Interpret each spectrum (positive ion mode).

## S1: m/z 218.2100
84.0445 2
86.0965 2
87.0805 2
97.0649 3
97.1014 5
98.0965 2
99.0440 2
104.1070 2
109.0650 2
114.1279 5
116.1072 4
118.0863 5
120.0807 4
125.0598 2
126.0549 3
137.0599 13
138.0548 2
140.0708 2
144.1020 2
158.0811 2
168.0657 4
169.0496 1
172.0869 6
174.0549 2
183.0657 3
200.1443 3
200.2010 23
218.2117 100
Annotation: Small ions: 118.0863 C5H12NO2+, 116.1072 C6H14NO+, 114.1279 C7H16N+, 104.1070 C5H14NO+, 87.0805 C5H11O+, 86.0965 C5H12N+. RT = 157 s

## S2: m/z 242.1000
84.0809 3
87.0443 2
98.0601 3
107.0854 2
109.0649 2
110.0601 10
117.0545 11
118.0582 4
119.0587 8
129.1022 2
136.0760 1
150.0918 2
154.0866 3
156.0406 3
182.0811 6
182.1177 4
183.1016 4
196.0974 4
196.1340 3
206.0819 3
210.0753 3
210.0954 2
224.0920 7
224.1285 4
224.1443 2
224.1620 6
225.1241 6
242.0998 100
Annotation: Tentative composition C9H17NNaO5+. A better scan would help confirm this. Estimated probability 0.71. RT = 170 s.
Fragment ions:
  242.0998: C9H17NNaO5+ (precursor)
  182.0811: C9H12NO3+
  154.0866: C8H12NO2+
  150.0918: C9H12NO+
  136.0760: C8H10NO+
  117.0545: C5H9O3+
  110.0601: C6H8NO+
  109.0649: C7H9O+
  107.0854: C8H11+
  98.0601: C5H8NO+
  87.0443: C4H7O2+
  84.0809: C5H10N+

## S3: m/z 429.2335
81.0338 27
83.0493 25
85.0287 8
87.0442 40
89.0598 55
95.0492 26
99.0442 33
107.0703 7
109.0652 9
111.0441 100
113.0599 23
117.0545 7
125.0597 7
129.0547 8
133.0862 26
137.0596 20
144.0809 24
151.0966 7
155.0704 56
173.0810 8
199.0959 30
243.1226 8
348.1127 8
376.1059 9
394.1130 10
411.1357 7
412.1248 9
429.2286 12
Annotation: Likely formula C18H36O11 ([M+H]+, ion C18H37O11+). Likely class: Organooxygen compounds. Estimated probability 0.81. RT = 176 s.
Fragment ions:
  429.2286: C18H37O11+ (precursor)
  199.0959: C10H15O4+
  173.0810: C8H13O4+
  155.0704: C8H11O3+
  151.0966: C6H15O4+
  137.0596: C8H9O2+
  133.0862: C6H13O3+
  129.0547: C6H9O3+
  125.0597: C7H9O2+
  117.0545: C5H9O3+
  113.0599: C6H9O2+
  111.0441: C6H7O2+
  109.0652: C7H9O+
  107.0703: C4H11O3+
  99.0442: C5H7O2+
  95.0492: C6H7O+
  89.0598: C4H9O2+
  87.0442: C4H7O2+
  85.0287: C4H5O2+
  83.0493: C5H7O+
  81.0338: C5H5O+

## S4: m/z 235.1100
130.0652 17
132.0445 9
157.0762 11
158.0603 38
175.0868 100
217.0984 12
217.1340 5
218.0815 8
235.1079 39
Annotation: Likely formula C12H14N2O3 ([M+H]+, ion C12H15N2O3+). Estimated probability 0.87. RT = 181 s.
Fragment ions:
  235.1079: C12H15N2O3+ (precursor)
  218.0815: C12H12NO3+
  175.0868: C10H11N2O+
  158.0603: C10H8NO+
  157.0762: C10H9N2+
  132.0445: C8H6NO+
  130.0652: C9H8N+

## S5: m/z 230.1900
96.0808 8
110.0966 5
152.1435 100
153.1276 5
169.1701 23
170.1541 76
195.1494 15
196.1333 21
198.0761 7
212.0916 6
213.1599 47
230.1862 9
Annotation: Losses from the precursor: C6H6 to 152.1435. Small ions: 152.1435 C10H18N+, 110.0966 C7H12N+, 96.0808 C6H10N+. RT = 193 s

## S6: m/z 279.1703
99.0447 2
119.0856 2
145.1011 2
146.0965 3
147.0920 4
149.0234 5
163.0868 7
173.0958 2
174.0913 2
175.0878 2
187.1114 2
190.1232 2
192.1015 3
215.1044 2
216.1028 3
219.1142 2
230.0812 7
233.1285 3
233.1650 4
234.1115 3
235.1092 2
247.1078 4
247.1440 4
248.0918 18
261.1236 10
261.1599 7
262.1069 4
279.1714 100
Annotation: Losses from the precursor: H2O to 261.1599, CH4O to 247.1440, CH2O2 to 233.1650, C2H6O to 233.1285. Small ions: 173.0958 C12H13O+, 147.0920 C9H11N2+, 146.0965 C10H12N+, 145.1011 C11H13+, 119.0856 C9H11+. RT = 204 s

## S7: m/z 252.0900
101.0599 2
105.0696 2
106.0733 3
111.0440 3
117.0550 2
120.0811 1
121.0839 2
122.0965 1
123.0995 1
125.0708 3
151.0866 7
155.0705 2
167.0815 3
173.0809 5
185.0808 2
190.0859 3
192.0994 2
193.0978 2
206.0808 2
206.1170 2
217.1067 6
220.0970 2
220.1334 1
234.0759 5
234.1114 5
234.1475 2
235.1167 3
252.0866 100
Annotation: Small ions: 173.0809 C8H13O4+, 151.0866 C8H11N2O+, 125.0708 C6H9N2O+, 122.0965 C8H12N+, 120.0811 C8H10N+, 117.0550 C5H9O3+, 105.0696 C8H9+, 101.0599 C5H9O2+. Possible markers: 120.0811 (phenylalanine immonium). RT = 207 s

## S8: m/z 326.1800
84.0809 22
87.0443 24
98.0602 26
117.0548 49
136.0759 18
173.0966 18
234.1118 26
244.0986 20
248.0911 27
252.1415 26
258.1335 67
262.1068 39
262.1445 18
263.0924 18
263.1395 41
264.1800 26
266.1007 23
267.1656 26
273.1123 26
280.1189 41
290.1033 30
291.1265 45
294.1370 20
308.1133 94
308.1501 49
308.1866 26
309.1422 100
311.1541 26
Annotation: Tentative composition C13H28NO8+. A better scan would help confirm this. RT = 208 s

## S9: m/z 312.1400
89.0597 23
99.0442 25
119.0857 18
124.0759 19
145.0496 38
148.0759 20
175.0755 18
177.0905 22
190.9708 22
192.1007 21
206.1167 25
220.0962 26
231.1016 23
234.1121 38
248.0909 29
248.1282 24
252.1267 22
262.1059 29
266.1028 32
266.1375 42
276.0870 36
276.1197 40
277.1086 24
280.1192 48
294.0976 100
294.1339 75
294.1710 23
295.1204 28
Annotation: Likely calcium adduct ion: CaC10H28N2O4S+. Estimated probability 0.59. RT = 215 s

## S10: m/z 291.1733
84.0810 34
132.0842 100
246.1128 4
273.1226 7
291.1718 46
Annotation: Likely formula C13H26N2O3S ([M+H]+, ion C13H27N2O3S+). Likely class: Carboxylic acids and derivatives. A better scan would help confirm this. Estimated probability 0.84. RT = 216 s.
Fragment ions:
  291.1718: C13H27N2O3S+ (precursor)
  132.0842: C6H14NS+
  84.0810: C5H10N+

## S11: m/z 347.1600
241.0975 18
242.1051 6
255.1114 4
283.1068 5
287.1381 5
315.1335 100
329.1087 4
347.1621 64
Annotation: [M+H]+ of C18H22N2O5; a weak lead is COc1cc(-c2nc3c(n2O)C(=O)CC(C)(C)C3)cc(OC)c1OC or something close to it. Estimated probability 0.51. RT = 223 s.
Fragment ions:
  347.1621: C18H23N2O5+ (precursor)
  315.1335: C17H19N2O4+
  241.0975: C14H13N2O2+

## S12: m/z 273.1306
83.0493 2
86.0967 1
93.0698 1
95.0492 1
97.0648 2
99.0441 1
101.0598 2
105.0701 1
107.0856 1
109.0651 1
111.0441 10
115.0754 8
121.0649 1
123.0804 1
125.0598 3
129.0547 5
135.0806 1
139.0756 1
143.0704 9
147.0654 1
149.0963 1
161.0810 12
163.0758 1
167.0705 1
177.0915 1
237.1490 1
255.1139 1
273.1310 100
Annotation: Likely formula C11H22O6 ([M+Na]+, ion C11H22NaO6+). Another ion of the same compound would help confirm this. Estimated probability 0.83. RT = 226 s.
Fragment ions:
  273.1310: C11H22NaO6+ (precursor)
  177.0915: C11H13O2+
  167.0705: C9H11O3+
  163.0758: C10H11O2+
  161.0810: C7H13O4+
  149.0963: C10H13O+
  147.0654: C6H11O4+
  143.0704: C7H11O3+
  139.0756: C8H11O2+
  135.0806: C9H11O+
  129.0547: C6H9O3+
  125.0598: C7H9O2+
  123.0804: C8H11O+
  121.0649: C8H9O+
  115.0754: C6H11O2+
  111.0441: C6H7O2+
  109.0651: C7H9O+
  107.0856: C8H11+
  105.0701: C8H9+
  101.0598: C5H9O2+
  99.0441: C5H7O2+
  97.0648: C6H9O+
  95.0492: C6H7O+
  93.0698: C7H9+
  83.0493: C5H7O+

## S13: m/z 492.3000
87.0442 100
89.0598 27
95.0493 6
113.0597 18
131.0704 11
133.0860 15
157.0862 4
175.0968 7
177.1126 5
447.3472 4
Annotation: [M+NH4]+ of C20H42O12; a weak lead is OCCOCCOCCOCCOCCOOCCOCCOCCOCCOCCO or something close to it. Estimated probability 0.52. RT = 231 s.
Fragment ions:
  177.1126: C8H17O4+
  175.0968: C8H15O4+
  157.0862: C8H13O3+
  133.0860: C6H13O3+
  131.0704: C6H11O3+
  113.0597: C6H9O2+
  95.0493: C6H7O+
  89.0598: C4H9O2+
  87.0442: C4H7O2+
Candidates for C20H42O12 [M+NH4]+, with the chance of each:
  OCCOCCOCCOCCOCCOOCCOCCOCCOCCOCCO, p=20%
  something else, p=80%

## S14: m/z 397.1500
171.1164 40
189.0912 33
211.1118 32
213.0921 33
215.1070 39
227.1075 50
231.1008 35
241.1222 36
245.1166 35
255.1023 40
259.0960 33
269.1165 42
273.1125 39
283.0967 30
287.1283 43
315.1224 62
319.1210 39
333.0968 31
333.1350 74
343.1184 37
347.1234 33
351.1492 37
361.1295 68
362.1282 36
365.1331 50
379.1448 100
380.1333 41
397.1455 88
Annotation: Losses from the precursor: 2 H2O to 361.1295, 3 H2O to 343.1184, CH2O2 + H2O to 333.1350. RT = 236 s

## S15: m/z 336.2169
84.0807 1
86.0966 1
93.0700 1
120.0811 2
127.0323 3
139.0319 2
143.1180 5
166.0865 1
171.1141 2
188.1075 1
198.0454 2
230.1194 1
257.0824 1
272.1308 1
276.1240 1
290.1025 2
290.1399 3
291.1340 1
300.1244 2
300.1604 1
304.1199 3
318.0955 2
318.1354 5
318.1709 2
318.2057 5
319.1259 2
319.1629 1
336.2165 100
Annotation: Composition C19H30NO4+; not identified further. A better scan would help confirm this. RT = 239 s

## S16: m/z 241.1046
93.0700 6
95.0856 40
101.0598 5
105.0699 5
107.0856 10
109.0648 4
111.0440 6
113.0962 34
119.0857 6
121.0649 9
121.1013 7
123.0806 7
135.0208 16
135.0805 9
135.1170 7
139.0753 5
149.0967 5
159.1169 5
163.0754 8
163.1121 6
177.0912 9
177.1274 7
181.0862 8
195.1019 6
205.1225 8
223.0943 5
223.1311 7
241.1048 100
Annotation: Tentative composition C10H18NaO5+. Another ion of the same compound would help confirm this. Estimated probability 0.75. RT = 254 s.
Fragment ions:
  241.1048: C10H18NaO5+ (precursor)
  223.0943: C10H16NaO4+
  181.0862: C10H13O3+
  163.0754: C10H11O2+
  149.0967: C10H13O+
  139.0753: C8H11O2+
  135.0805: C9H11O+
  123.0806: C8H11O+
  121.1013: C9H13+
  121.0649: C8H9O+
  119.0857: C9H11+
  113.0962: C7H13O+
  111.0440: C6H7O2+
  109.0648: C7H9O+
  107.0856: C8H11+
  105.0699: C8H9+
  101.0598: C5H9O2+
  95.0856: C7H11+
  93.0700: C7H9+

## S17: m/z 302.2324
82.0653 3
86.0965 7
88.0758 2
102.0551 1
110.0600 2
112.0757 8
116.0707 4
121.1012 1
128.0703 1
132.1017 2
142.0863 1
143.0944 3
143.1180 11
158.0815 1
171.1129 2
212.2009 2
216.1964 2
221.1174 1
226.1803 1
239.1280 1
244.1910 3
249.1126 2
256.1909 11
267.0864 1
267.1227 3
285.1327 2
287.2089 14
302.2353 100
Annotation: Losses from the precursor: C2H6O to 256.1909. Small ions: 158.0815 C7H12NO3+, 142.0863 C7H12NO2+, 132.1017 C6H14NO2+, 128.0703 C6H10NO2+, 116.0707 C5H10NO2+, 112.0757 C6H10NO+, 102.0551 C4H8NO2+, 88.0758 C4H10NO+, 86.0965 C5H12N+, 82.0653 C5H8N+. Possible markers: 86.0965 (leucine or isoleucine immonium). RT = 257 s

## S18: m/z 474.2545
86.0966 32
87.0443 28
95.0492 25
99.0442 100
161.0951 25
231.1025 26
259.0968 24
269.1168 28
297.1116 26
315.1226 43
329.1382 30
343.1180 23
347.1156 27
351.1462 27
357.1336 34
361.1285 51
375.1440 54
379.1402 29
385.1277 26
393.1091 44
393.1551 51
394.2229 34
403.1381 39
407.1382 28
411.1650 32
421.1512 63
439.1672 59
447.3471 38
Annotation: Small ions: 99.0442 C5H7O2+, 95.0492 C6H7O+, 87.0443 C4H7O2+, 86.0966 C5H12N+. Possible markers: 86.0966 (leucine or isoleucine immonium). RT = 258 s

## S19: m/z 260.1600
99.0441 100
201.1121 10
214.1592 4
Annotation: Candidate ion formulas, none certain: C11H22N3O4+ 0.11. Small ions: 99.0441 C5H7O2+. RT = 262 s

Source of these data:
Source given for the study: environmental samples
Acquired on: Q Exactive
Preparation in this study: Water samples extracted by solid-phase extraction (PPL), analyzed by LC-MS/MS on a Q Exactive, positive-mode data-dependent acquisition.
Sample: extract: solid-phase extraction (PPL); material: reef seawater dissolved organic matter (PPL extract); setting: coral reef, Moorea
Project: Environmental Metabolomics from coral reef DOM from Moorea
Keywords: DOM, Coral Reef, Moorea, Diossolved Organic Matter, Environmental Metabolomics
